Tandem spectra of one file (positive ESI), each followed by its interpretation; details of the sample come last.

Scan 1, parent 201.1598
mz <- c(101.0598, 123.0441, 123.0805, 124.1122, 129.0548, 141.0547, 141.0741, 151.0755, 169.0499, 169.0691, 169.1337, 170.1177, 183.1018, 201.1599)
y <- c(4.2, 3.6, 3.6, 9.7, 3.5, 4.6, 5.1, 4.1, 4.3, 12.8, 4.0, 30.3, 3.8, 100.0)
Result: Best ion formula, uncertain: C10H21N2O2+. RT = 10.1 min.
Peak assignments: 101.0598 C5H9O2+; 123.0805 C8H11O+ (loss of C2H10N2O); 124.1122 C8H14N+ (loss of C2H7NO2); 169.1337 C9H17N2O+ (loss of CH4O); 170.1177 C9H16NO2+ (loss of CH5N); 201.1599 C10H21N2O2+ (precursor)

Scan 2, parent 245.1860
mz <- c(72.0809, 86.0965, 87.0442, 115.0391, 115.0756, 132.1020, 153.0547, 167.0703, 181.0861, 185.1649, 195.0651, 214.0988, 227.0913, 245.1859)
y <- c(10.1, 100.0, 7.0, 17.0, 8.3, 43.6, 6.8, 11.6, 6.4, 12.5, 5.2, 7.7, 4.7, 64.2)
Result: Ion C12H25N2O3+, likely [M+H]+ of C12H24N2O3; structure open. Likely class: Carboxylic acids and derivatives. RT = 10.1 min.
Ranked candidates for C12H24N2O3 [M+H]+: H-Leu-Ile-OH, CCC(C)C(NC(=O)C(N)CC(C)C)C(=O)O (0.13); something else (0.87)
Peak assignments: 72.0809 C4H10N+; 86.0965 C5H12N+; 87.0442 C4H7O2+; 115.0391 C5H7O3+; 115.0756 C6H11O2+; 132.1020 C6H14NO2+; 185.1649 C10H21N2O+ (loss of C2H4O2); 245.1859 C12H25N2O3+ (precursor)

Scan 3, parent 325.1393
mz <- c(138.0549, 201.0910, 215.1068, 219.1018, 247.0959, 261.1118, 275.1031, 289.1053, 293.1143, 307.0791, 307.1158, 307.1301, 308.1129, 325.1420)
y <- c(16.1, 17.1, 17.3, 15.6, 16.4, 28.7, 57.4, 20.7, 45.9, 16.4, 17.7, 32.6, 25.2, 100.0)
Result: Mass differences fit NH3 to 308.1129, H2O to 307.1301, CH4O to 293.1143. Fragments with one fitting formula: 138.0549 C7H8NO2+. Formula: undetermined. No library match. RT = 10.1 min

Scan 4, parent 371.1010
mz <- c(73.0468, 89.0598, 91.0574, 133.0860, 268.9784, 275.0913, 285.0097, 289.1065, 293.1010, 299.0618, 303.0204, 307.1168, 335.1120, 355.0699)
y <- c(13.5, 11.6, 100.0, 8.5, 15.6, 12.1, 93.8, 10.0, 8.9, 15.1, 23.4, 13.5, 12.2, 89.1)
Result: Tentatively COC(=O)CCN1CCN(c2cccc(SC(F)(F)F)c2)CC1 or a related isomer (C15H19F3N2O2S, [M+Na]+). RT = 10.1 min.
Peak assignments: 91.0574 C4H11S+; 275.0913 C13H17F2O2S+ (loss of C2H2FN2Na); 289.1065 C14H19F2O2S+ (loss of CFN2Na); 355.0699 C14H15F3N2NaO2S+ (loss of CH4)

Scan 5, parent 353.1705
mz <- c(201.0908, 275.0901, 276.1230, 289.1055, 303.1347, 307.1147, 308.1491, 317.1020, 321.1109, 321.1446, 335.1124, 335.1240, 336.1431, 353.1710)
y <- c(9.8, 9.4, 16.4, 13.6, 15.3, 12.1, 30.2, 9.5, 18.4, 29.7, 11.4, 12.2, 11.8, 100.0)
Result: Best ion formula, uncertain: C17H25N2O6+. RT = 10.1 min.
Peak assignments: 201.0908 C13H13O2+; 276.1230 C15H18NO4+ (loss of C2H7NO2); 303.1347 C16H19N2O4+ (loss of CH6O2); 308.1491 C16H22NO5+ (loss of CH3NO); 321.1446 C16H21N2O5+ (loss of CH4O); 353.1710 C17H25N2O6+ (precursor)

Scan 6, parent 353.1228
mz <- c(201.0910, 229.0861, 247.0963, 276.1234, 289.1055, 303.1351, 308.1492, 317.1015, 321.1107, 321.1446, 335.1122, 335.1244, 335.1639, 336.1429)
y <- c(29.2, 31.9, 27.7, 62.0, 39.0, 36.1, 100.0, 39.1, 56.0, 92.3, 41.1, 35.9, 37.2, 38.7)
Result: Best ion formula, uncertain: C17H21O8+. RT = 10.1 min

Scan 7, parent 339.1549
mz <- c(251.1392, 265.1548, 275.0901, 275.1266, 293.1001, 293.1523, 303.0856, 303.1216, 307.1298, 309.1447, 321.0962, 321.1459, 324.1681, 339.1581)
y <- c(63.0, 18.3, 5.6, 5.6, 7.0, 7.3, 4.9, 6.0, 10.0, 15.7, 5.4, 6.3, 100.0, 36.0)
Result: Best ion formula, uncertain: C16H23N2O6+. RT = 10.1 min.
Peak assignments: 251.1392 C13H19N2O3+ (loss of C3H4O3); 265.1548 C14H21N2O3+ (loss of C2H2O3); 307.1298 C15H19N2O5+ (loss of CH4O); 309.1447 C15H21N2O5+ (loss of CH2O); 339.1581 C16H23N2O6+ (precursor)

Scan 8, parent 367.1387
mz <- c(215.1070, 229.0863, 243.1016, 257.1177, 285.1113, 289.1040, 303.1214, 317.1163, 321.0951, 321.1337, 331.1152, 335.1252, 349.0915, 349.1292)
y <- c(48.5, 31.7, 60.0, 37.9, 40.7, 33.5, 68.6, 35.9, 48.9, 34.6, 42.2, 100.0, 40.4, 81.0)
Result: Ion C18H23O8+, likely [M+H]+ of C18H22O8; structure open. RT = 10.2 min.
Peak assignments: 215.1070 C14H15O2+; 229.0863 C14H13O3+; 243.1016 C15H15O3+; 257.1177 C16H17O3+; 321.1337 C17H21O6+ (loss of CH2O2); 349.1292 C18H21O7+ (loss of H2O)

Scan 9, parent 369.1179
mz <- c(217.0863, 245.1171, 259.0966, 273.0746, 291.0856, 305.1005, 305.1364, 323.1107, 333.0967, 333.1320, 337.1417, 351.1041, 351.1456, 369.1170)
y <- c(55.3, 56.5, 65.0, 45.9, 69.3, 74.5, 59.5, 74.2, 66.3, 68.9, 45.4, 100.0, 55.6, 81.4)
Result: Ion C17H21O9+, likely [M+H]+ of C17H20O9; structure open. RT = 10.2 min.
Peak assignments: 217.0863 C13H13O3+; 245.1171 C15H17O3+; 259.0966 C15H15O4+; 291.0856 C15H15O6+ (loss of C2H6O3); 333.0967 C17H17O7+ (loss of 2 H2O); 369.1170 C17H21O9+ (precursor)

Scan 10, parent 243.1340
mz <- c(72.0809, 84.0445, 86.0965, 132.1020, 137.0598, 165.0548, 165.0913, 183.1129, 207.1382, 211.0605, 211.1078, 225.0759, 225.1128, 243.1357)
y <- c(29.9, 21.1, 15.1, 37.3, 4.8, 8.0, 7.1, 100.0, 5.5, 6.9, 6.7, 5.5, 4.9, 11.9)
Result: Ion C11H19N2O4+, likely [M+H]+ of C11H18N2O4; structure open. Likely class: Carboxylic acids and derivatives. RT = 10.2 min.
Peak assignments: 72.0809 C4H10N+; 84.0445 C4H6NO+; 86.0965 C5H12N+; 132.1020 C6H14NO2+; 137.0598 C8H9O2+; 165.0548 C9H9O3+ (loss of C2H10N2O); 165.0913 C10H13O2+ (loss of CH6N2O2); 183.1129 C9H15N2O2+ (loss of C2H4O2); 211.1078 C10H15N2O3+ (loss of CH4O); 243.1357 C11H19N2O4+ (precursor)

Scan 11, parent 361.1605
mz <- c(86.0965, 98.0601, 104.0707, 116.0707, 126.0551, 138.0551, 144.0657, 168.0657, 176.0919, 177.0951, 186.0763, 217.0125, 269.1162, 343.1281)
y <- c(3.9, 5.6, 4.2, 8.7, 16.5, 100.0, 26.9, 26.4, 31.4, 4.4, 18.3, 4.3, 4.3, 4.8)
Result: Best ion formula, uncertain: C15H25N2O8+. RT = 10.2 min.
Ranked candidates: COC(=O)C(C)NC(=O)C(C)OC1C(O)C2COC(O2)C1NC(C)=O as [M+H]+ (in silico) (0.09); COC(=O)C(C)NC(=O)C(C)OC1C(O)C(CO)OC(O)C1NC(C)=O as [M+H-H2O]+ (in silico) (0.04); something else (0.87)
Peak assignments: 98.0601 C5H8NO+; 104.0707 C4H10NO2+; 116.0707 C5H10NO2+; 126.0551 C6H8NO2+; 138.0551 C7H8NO2+; 144.0657 C6H10NO3+; 168.0657 C8H10NO3+; 176.0919 C7H14NO4+; 186.0763 C8H12NO4+

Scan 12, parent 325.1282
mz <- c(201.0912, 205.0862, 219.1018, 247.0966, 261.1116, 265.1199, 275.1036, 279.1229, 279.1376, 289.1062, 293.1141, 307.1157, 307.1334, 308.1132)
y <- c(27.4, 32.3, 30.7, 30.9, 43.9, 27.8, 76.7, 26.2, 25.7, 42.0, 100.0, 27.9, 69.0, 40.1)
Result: Ion C16H21O7+, likely [M+H]+ of C16H20O7; structure open. RT = 10.2 min.
Peak assignments: 201.0912 C13H13O2+; 205.0862 C12H13O3+; 219.1018 C13H15O3+; 247.0966 C14H15O4+ (loss of C2H6O3); 261.1116 C15H17O4+ (loss of CH2O2 + H2O); 279.1229 C15H19O5+ (loss of CH2O2)

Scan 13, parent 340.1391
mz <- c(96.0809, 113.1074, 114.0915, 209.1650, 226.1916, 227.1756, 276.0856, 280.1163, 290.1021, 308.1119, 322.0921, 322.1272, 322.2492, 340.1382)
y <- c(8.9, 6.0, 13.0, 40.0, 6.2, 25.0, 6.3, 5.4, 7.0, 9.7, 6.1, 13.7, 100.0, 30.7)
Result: The ion is C16H22NO7+. This ion alone may not settle the call. RT = 10.2 min

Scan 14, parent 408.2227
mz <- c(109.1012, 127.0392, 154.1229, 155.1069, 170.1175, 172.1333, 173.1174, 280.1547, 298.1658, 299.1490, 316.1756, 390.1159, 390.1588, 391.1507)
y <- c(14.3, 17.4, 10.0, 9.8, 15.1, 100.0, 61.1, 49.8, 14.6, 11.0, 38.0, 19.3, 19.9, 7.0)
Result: Best ion formula, uncertain: C18H34NO9+. RT = 10.2 min.
Peak assignments: 109.1012 C8H13+; 127.0392 C6H7O3+; 154.1229 C9H16NO+; 155.1069 C9H15O2+; 170.1175 C9H16NO2+; 172.1333 C9H18NO2+; 173.1174 C9H17O3+; 280.1547 C15H22NO4+; 298.1658 C15H24NO5+; 299.1490 C15H23O6+; 316.1756 C15H26NO6+ (loss of C3H8O3)

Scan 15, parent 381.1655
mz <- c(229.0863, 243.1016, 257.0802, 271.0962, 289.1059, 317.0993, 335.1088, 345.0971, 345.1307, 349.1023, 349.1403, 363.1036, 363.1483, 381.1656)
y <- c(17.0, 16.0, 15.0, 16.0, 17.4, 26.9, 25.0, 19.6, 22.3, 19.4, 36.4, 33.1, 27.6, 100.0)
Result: Probably not a sample metabolite as such: calcium adduct ion, CaC12H32NO8Na+. RT = 10.3 min

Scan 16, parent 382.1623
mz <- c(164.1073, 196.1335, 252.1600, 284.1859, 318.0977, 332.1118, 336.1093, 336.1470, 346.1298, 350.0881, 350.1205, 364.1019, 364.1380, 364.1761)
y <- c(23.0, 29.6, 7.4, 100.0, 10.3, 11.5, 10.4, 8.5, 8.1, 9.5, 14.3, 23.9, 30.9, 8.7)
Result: Mass differences fit H3PO4 to 284.1859. Fragments with one fitting formula: 164.1073 C10H14NO+. Formula: undetermined. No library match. RT = 10.3 min

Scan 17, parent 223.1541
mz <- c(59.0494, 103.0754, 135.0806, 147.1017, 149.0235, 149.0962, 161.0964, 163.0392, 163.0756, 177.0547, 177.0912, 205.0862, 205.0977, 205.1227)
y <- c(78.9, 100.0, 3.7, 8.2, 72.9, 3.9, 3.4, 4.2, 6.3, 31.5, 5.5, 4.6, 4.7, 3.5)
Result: Tentatively Tetraglyme, COCCOCCOCCOCCOC or a related isomer (C10H22O5, [M+H]+). RT = 10.3 min.
Peak assignments: 59.0494 C3H7O+; 103.0754 C5H11O2+; 147.1017 C7H15O3+ (loss of C3H8O2)

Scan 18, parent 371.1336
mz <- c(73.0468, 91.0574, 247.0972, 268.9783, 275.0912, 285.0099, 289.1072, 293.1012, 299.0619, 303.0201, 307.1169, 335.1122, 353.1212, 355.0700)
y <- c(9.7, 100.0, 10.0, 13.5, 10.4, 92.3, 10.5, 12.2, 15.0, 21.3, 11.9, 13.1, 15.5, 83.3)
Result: Reads as siloxane background ion. RT = 10.3 min

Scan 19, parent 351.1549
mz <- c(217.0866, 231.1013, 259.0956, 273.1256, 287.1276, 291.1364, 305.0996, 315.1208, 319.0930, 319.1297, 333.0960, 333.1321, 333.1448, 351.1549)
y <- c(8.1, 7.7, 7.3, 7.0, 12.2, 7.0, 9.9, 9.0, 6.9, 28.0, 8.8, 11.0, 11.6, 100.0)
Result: Best ion formula, uncertain: C17H23N2O6+. RT = 10.3 min.
Peak assignments: 217.0866 C13H13O3+; 231.1013 C14H15O3+; 319.1297 C16H19N2O5+ (loss of CH4O); 333.1448 C17H21N2O5+ (loss of H2O); 351.1549 C17H23N2O6+ (precursor)

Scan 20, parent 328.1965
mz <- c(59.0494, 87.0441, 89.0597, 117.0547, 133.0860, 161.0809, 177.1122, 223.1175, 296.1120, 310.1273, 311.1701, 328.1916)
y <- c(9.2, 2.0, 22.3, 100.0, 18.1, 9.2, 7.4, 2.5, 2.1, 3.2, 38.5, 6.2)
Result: [M+NH4]+ of C13H26O8, probably COC(=O)COCCOCCOCCOCCOCCO. Likely class: Carboxylic acids and derivatives. RT = 10.3 min.
Ranked candidates for C13H26O8 [M+NH4]+: COC(=O)COCCOCCOCCOCCOCCO (0.72); something else (0.28)
Peak assignments: 59.0494 C3H7O+; 89.0597 C4H9O2+; 117.0547 C5H9O3+; 133.0860 C6H13O3+; 161.0809 C7H13O4+; 177.1122 C8H17O4+; 311.1701 C13H27O8+ (loss of NH3)

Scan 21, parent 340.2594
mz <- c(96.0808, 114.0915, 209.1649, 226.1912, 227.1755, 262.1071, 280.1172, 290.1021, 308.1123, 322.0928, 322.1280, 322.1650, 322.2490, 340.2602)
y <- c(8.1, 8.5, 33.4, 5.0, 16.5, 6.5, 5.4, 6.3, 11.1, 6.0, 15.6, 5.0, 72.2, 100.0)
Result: [M+H]+ of C18H33N3O3; best candidate, uncertain: O=C1CCCCCNC(=O)CCCCCNC(=O)CCCCCN1. Likely class: Lactams. RT = 10.3 min.
Ranked candidates: O=C1CCCCCNC(=O)CCCCCNC(=O)CCCCCN1 as [M+H]+ (0.63); 6-[6-(6-aminohexanoylamino)hexanoylamino]hexanoic acid, NCCCCCC(=O)NCCCCCC(=O)NCCCCCC(=O)O as [M+H-H2O]+ (0.03); something else (0.34)
Peak assignments: 96.0808 C6H10N+; 114.0915 C6H12NO+; 209.1649 C12H21N2O+; 226.1912 C12H24N3O+; 227.1755 C12H23N2O2+; 322.2490 C18H32N3O2+ (loss of H2O); 340.2602 C18H34N3O3+ (precursor)

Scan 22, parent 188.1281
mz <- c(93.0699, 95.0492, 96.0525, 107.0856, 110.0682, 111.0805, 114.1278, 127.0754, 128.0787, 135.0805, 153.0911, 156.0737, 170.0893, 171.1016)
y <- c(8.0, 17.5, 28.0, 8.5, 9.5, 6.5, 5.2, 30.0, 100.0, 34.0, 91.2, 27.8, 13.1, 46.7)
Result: Ion C9H18NO3+, likely [M+NH4]+ of C9H14O3; structure open. RT = 10.3 min.
Peak assignments: 93.0699 C7H9+ (loss of C2H9NO3); 95.0492 C6H7O+ (loss of C3H11NO2); 107.0856 C8H11+ (loss of CH7NO3); 111.0805 C7H11O+ (loss of C2H7NO2); 127.0754 C7H11O2+ (loss of C2H7NO); 135.0805 C9H11O+ (loss of 2 H2O + NH3); 153.0911 C9H13O2+ (loss of H2O + NH3); 171.1016 C9H15O3+ (loss of NH3)

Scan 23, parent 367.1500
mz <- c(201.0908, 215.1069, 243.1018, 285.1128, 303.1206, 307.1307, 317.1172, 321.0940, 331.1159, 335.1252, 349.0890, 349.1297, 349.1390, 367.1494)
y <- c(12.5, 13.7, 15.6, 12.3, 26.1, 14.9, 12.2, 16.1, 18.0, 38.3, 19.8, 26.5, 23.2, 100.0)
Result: Best ion formula, uncertain: C17H23N2O7+. The call may need more than this one scan. RT = 10.3 min.
Peak assignments: 201.0908 C13H13O2+; 215.1069 C14H15O2+; 243.1018 C15H15O3+; 349.1390 C17H21N2O6+ (loss of H2O); 367.1494 C17H23N2O7+ (precursor)

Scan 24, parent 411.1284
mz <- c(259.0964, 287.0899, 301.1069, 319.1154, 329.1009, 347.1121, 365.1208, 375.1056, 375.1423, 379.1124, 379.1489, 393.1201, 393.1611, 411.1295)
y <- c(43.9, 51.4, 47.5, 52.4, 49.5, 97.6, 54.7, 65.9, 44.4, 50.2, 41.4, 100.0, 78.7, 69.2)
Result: Ion C19H23O10+, likely [M+H]+ of C19H22O10; structure open. This scan alone may not settle the call. RT = 10.4 min.
Peak assignments: 259.0964 C15H15O4+; 301.1069 C17H17O5+; 347.1121 C18H19O7+ (loss of CH2O2 + H2O); 411.1295 C19H23O10+ (precursor)

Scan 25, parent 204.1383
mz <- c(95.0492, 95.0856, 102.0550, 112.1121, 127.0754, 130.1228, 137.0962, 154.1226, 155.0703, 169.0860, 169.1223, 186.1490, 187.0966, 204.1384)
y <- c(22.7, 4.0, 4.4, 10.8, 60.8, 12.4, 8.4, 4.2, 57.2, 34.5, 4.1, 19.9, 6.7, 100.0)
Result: Best ion formula, uncertain: C13H18NO+. This ion alone may not settle the call. Much of the strong signal is not assigned to this ion. RT = 10.4 min

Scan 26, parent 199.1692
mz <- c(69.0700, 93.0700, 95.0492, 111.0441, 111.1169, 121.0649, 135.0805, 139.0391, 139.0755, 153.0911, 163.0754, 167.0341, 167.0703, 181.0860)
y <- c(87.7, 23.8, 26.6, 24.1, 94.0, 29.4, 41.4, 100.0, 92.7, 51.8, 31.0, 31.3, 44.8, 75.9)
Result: Ion C12H23O2+, likely [M+H]+ of C12H22O2; structure open. Much of the strong signal is not assigned to this ion. RT = 10.4 min

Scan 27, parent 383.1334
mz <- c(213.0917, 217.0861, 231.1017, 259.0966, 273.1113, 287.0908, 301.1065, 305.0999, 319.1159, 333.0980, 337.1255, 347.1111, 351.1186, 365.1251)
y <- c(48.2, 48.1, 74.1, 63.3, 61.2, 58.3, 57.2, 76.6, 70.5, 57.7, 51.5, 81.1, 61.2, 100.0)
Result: Ion C18H23O9+, likely [M+H]+ of C18H22O9; structure open. RT = 10.4 min.
Peak assignments: 213.0917 C14H13O2+; 217.0861 C13H13O3+; 231.1017 C14H15O3+; 259.0966 C15H15O4+; 287.0908 C16H15O5+ (loss of C2H8O4); 301.1065 C17H17O5+ (loss of CH6O4); 333.0980 C17H17O7+ (loss of CH6O2)

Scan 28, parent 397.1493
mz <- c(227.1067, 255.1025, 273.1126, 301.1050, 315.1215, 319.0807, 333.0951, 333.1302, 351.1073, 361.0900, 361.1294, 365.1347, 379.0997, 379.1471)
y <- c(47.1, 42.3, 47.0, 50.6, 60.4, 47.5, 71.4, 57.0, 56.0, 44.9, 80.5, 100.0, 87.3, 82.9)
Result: Ion C19H25O9+, likely [M+H]+ of C19H24O9; structure open. RT = 10.4 min.
Peak assignments: 227.1067 C15H15O2+; 255.1025 C16H15O3+; 273.1126 C16H17O4+; 319.0807 C16H15O7+ (loss of C3H10O2); 351.1073 C17H19O8+ (loss of C2H6O); 361.1294 C19H21O7+ (loss of 2 H2O)

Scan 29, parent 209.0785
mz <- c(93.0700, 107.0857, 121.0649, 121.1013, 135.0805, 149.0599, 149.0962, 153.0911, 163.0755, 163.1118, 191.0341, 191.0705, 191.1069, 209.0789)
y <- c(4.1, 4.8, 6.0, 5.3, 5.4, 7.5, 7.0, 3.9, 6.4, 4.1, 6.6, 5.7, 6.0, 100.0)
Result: Best ion formula, uncertain: C9H14NaO4+. RT = 10.4 min

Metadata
Source given for the study: environmental samples
Preparation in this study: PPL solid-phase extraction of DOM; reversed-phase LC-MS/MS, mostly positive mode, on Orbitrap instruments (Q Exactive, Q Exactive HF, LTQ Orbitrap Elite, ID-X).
This injection: extract: PPL solid-phase extraction; method: laboratory 24; material: algae extract 45% in marine DOM
Dataset: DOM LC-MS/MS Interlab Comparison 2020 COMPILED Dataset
